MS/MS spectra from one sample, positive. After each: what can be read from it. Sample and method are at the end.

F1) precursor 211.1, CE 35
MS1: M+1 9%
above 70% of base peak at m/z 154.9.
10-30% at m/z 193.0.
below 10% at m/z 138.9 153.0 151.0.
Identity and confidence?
Best ion formula, uncertain: C11H15O4+. The call may need more than this one scan. Retention time: 50.2 min.

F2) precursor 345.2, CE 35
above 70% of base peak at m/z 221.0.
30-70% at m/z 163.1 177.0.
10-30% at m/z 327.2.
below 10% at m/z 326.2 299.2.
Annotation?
Best ion formula, uncertain: C20H25O5+. The call may need more than this one scan. Retention time: 48.0 min.

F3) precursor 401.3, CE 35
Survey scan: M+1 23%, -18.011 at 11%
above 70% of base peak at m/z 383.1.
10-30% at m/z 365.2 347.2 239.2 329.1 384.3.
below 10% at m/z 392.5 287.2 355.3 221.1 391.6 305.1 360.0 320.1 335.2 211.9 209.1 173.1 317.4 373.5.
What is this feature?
Best ion formula, uncertain: C21H37O7+. The call may need more than this one scan. Retention time: 49.9 min.

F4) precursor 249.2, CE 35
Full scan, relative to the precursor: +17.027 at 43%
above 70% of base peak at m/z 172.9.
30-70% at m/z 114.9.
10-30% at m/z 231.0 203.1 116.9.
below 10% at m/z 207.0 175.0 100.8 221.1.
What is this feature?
Best ion formula, uncertain: C13H29O4+. The call may need more than this one scan. Retention time: 49.2 min.

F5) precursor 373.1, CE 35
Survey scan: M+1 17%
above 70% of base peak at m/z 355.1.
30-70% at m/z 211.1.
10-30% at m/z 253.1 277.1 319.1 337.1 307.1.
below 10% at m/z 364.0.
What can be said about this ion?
Best ion formula, uncertain: C17H25O9+. The call may need more than this one scan. Retention time: 50.1 min.

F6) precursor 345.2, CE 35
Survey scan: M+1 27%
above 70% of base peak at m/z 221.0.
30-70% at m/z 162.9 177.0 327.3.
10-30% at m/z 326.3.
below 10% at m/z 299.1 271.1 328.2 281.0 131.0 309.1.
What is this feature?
Best ion formula, uncertain: C20H25O5+. The call may need more than this one scan. Retention time: 48.1 min.

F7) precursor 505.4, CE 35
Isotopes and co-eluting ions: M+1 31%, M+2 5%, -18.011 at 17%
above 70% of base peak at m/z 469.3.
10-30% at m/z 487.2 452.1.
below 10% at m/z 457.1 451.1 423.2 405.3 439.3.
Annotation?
Best ion formula, uncertain: C30H49O6+. The call may need more than this one scan. Retention time: 49.9 min.

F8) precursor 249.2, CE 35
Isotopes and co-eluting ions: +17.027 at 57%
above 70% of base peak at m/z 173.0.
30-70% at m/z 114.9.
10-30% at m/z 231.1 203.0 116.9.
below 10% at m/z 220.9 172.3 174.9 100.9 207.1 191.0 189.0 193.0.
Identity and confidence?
Best ion formula, uncertain: C13H29O4+. The call may need more than this one scan. Retention time: 49.1 min.

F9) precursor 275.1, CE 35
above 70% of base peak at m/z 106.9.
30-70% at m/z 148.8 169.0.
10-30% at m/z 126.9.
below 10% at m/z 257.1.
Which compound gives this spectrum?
Best ion formula, uncertain: C15H15O5+. The call may need more than this one scan. Retention time: 48.2 min.

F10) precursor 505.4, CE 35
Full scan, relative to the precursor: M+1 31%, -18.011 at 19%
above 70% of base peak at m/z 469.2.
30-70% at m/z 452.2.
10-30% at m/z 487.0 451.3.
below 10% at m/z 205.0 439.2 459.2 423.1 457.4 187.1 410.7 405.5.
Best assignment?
Best ion formula, uncertain: C30H49O6+. The call may need more than this one scan. Retention time: 49.9 min.

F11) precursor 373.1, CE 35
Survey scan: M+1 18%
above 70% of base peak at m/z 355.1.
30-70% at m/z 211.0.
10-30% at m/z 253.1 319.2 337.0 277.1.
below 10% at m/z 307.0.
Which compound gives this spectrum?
Best ion formula, uncertain: C17H25O9+. The call may need more than this one scan. Retention time: 49.5 min.

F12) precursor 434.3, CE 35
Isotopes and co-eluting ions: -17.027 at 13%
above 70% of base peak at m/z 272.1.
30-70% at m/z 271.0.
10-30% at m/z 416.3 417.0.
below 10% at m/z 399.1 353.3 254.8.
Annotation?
Best ion formula, uncertain: C21H40NO8+. The call may need more than this one scan. Retention time: 49.5 min.

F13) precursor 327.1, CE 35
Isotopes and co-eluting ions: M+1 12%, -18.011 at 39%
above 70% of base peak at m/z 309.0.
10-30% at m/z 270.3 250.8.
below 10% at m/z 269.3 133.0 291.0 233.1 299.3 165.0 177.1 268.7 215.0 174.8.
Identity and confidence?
Best ion formula, uncertain: C13H20NaO8+. The call may need more than this one scan. Retention time: 47.9 min.

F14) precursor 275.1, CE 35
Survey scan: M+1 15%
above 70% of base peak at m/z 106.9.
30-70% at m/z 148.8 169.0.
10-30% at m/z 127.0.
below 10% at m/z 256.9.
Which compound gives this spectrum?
Best ion formula, uncertain: C15H15O5+. The call may need more than this one scan. Retention time: 48.4 min.

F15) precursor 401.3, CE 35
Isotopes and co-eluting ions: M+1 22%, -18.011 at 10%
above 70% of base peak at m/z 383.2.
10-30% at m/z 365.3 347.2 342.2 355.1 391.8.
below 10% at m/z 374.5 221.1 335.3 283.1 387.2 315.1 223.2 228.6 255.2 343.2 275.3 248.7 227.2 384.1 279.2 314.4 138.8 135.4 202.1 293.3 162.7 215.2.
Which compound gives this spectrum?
Best ion formula, uncertain: C21H37O7+. The call may need more than this one scan. Retention time: 50.0 min.

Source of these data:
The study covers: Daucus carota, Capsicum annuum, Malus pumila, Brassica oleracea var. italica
Acquired on: LTQ-FT (Thermo Fisher Scientific)
Run details: tissue: fruit; organism: Fragaria x ananassa; isolate: KDRI2022_SE62_KP015
Dataset: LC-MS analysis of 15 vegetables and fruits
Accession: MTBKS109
